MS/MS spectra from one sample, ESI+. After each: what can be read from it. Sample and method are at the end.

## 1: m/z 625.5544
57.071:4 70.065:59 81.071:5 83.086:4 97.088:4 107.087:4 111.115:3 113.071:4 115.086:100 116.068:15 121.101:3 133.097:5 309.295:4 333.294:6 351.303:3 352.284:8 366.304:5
Ion C37H73N2O5+, likely [M+H]+ of C37H72N2O5; structure open. Class: Carboxylic acids and derivatives. Estimated probability 0.95. Retention time: 33.7 min.
Candidates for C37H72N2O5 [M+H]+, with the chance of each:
CCCCCCCCCCCCCCCC(=O)OC(CCCCCCCCCCCCC)CC(=O)NC(CCCN)C(=O)O 0.20
CCCCCCCCCCCCCCCC(=O)OC(CCCCCCCC)CCCCCCC(=O)NC(CCCN)C(=O)O 0.05
something else 0.75
Peak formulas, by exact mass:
m/z 57.071 C4H9+
m/z 70.065 C4H8N+
m/z 81.071 C6H9+
m/z 83.086 C6H11+
m/z 107.087 C8H11+
m/z 115.086 C5H11N2O+
m/z 133.097 C5H13N2O2+
m/z 333.294 C21H37N2O+
m/z 352.284 C21H38NO3+
m/z 366.304 C22H40NO3+

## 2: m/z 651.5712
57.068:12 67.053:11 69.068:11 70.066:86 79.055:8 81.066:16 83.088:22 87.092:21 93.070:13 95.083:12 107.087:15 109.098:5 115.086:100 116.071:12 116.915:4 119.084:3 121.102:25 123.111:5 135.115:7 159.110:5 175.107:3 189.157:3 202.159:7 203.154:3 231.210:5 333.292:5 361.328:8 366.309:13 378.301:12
Ion C39H75N2O5+, likely [M+H]+ of C39H74N2O5; structure open. Class: Carboxylic acids and derivatives. This scan alone may not settle the call. Estimated probability 0.80. Retention time: 33.7 min.
Candidates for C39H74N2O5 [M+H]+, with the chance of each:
CCCCCCC=CCCCCCCCC(=O)OC(CCCCCCCCC)CCCCCCCC(=O)NC(CCCN)C(=O)O 0.11
CCCCCCCCC=CCCCC(CCCCCCCC(=O)NC(CCCN)C(=O)O)OC(=O)CCCCCCCCCCC 0.03
something else 0.86
Peak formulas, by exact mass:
m/z 57.068 C4H9+
m/z 67.053 C5H7+
m/z 70.066 C4H8N+
m/z 79.055 C6H7+
m/z 87.092 C4H11N2+
m/z 93.070 C7H9+
m/z 107.087 C8H11+
m/z 115.086 C5H11N2O+
m/z 116.071 C5H10NO2+
m/z 121.102 C9H13+
m/z 135.115 C5H15N2O2+
m/z 202.159 C14H20N+
m/z 231.210 C17H27+
m/z 333.292 C21H37N2O+
m/z 361.328 C21H45O4+
m/z 378.301 C23H40NO3+

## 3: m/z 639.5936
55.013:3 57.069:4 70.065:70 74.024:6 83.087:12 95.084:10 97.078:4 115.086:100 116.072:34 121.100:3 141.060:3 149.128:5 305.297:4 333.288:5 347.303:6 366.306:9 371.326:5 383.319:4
Low-mass fragments fit 116.072 C5H10NO2+, 115.086 C5H11N2O+, 83.087 C6H11+, 74.024 C2H4NO2+, 70.065 C4H8N+. Commonly read as 70.065 (proline immonium), though other structures fit. Retention time: 33.7 min.

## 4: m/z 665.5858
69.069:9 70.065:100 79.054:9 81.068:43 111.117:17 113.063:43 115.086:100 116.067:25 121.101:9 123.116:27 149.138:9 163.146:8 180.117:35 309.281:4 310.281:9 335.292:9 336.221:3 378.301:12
Ion formula probably C40H77N2O5+. Class: Carboxylic acids and derivatives. Estimated probability 0.53. Retention time: 33.8 min.
Candidates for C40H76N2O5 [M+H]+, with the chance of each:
CCCCCCCCCCC=CCCCC(CCCCCCCC(=O)NC(CCCN)C(=O)O)OC(=O)CCCCCCCCCC 0.14
CCCCCCCCC=CCCCCCCCCCCCC(=O)OC(CCCCCC)CCCCCC(=O)NC(CCCN)C(=O)O 0.04
CCCCCCCCC=CCCCCCCCCCC(=O)OC(CCCCCCC)CCCCCCC(=O)NC(CCCN)C(=O)O 0.04
CCCCCCCC=CCCCCCCCC(=O)OC(CCCCCCCCC)CCCCCCCC(=O)NC(CCCN)C(=O)O 0.03
something else 0.75
Peak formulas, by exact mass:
m/z 69.069 C5H9+
m/z 70.065 C4H8N+
m/z 79.054 C6H7+
m/z 81.068 C6H9+
m/z 111.117 C8H15+
m/z 115.086 C5H11N2O+
m/z 121.101 C9H13+
m/z 123.116 C9H15+
m/z 163.146 C7H19N2O2+
m/z 309.281 C20H37O2+
m/z 378.301 C23H40NO3+

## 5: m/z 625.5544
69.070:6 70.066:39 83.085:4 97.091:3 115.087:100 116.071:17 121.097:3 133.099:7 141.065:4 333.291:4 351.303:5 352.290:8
Ion C37H73N2O5+, likely [M+H]+ of C37H72N2O5; structure open. Class: Carboxylic acids and derivatives. Estimated probability 0.96. Retention time: 33.9 min.
Candidates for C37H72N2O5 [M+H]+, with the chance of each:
CCCCCCCCCCCCCCCC(=O)OC(CCCCCCCCCCCCC)CC(=O)NC(CCCN)C(=O)O 0.20
CCCCCCCCCCCCCCCC(=O)OC(CCCCCCCC)CCCCCCC(=O)NC(CCCN)C(=O)O 0.05
something else 0.75
Peak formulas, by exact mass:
m/z 69.070 C5H9+
m/z 70.066 C4H8N+
m/z 115.087 C5H11N2O+
m/z 116.071 C5H10NO2+
m/z 133.099 C5H13N2O2+
m/z 141.065 C6H9N2O2+
m/z 351.303 C21H39N2O2+

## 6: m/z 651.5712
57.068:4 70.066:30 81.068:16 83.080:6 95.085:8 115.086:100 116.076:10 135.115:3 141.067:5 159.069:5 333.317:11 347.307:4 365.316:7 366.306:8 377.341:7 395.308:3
[M+H]+ of C39H74N2O5; a weak lead is CCCCCCCCC=CCCCCCCCCCCCC(=O)OC(CCCCC)CCCCCC(=O)NC(CCCN)C(=O)O or something close to it. Class: Carboxylic acids and derivatives. Estimated probability 0.52. Retention time: 33.9 min.
Peak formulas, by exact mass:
m/z 57.068 C4H9+
m/z 70.066 C4H8N+
m/z 81.068 C6H9+
m/z 95.085 C7H11+
m/z 115.086 C5H11N2O+
m/z 141.067 C6H9N2O2+
m/z 333.317 C23H41O+
m/z 365.316 C22H41N2O2+

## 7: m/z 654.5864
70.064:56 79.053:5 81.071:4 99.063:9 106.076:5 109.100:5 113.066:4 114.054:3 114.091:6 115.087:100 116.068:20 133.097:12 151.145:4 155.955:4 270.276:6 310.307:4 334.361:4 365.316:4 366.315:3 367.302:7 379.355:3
Low-mass fragments fit 115.087 C5H11N2O+, 70.064 C4H8N+. Commonly read as 70.064 (proline immonium), though other structures fit. Retention time: 33.9 min.

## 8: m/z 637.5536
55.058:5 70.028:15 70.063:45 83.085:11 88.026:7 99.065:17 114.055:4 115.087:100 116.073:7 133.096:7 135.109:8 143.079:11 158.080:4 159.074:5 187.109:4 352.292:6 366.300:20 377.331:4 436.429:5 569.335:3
Ion formula probably C38H73N2O5+. Class: Carboxylic acids and derivatives. Estimated probability 0.61. Retention time: 34.0 min.
Candidates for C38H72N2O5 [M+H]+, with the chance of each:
CCCCCC=CCCCCCCCC(=O)OC(CCCCCCCCC)CCCCCCCC(=O)NC(CCCN)C(=O)O 0.06
CCCCCCCCC=CCCCCCCCCCC(=O)OC(CCCCCC)CCCCCC(=O)NC(CCCN)C(=O)O 0.05
CCCCCCCCC=CCCCCCCCCCCCC(=O)OC(CCCC)CCCCCC(=O)NC(CCCN)C(=O)O 0.05
CCCCCCCCC=CCCCC(CCCCCCCC(=O)NC(CCCN)C(=O)O)OC(=O)CCCCCCCCCC 0.04
CCCCCCCCCC=CCCCCCCCCCC(=O)OC(CCCCC)CCCCCC(=O)NC(CCCN)C(=O)O 0.03
something else 0.77
Peak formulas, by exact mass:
m/z 70.028 C3H4NO+
m/z 83.085 C6H11+
m/z 114.055 C5H8NO2+
m/z 115.087 C5H11N2O+
m/z 133.096 C5H13N2O2+
m/z 158.080 C7H12NO3+
m/z 366.300 C22H40NO3+

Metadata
Sample origin: Streptomyces sp.
Instrument: 6530A Q-TOF LC/MS
Study design: Extracts of environmental Streptomyces and Nocardia actinobacterial isolates from Mexico were profiled by LC-MS/MS for natural products discovery. The design is a survey of isolates without treatment groups.
Preparation in this study: Bacterial extracts at 300 ng/uL, 2 uL injection, reverse phase C18 LC, positive electrospray ionization on an Agilent 6530A Q-TOF.
Sample metadata: strain: CC228A; latitude and longitude as deposited: 26.59 N, 102.03 W
Study: Mexican Actinobacterial Isolates
Keywords: Streptomyces, Nocardia, Natural products
